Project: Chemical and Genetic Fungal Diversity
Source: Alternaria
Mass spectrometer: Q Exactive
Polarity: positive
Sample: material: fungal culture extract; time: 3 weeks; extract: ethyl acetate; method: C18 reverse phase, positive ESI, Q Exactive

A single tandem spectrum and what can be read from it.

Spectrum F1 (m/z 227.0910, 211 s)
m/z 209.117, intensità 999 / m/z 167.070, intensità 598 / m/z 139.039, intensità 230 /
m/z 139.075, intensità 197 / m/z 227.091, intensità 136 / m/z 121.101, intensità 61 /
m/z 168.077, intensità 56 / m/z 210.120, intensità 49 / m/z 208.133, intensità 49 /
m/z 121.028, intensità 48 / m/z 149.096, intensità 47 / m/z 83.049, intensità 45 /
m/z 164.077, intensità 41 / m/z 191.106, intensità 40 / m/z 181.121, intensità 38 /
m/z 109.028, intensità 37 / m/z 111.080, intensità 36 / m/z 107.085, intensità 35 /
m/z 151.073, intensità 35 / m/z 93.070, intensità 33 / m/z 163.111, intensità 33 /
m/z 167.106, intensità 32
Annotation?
Best ion formula, uncertain: C11H15O5+. Confidence 0.63.
Annotated peaks: 83.049 C5H7O+; 121.028 C7H5O2+; 121.101 C9H13+; 139.039 C7H7O3+; 139.075 C8H11O2+; 149.096 C10H13O+; 167.070 C9H11O3+; 227.091 C11H15O5+ precursor
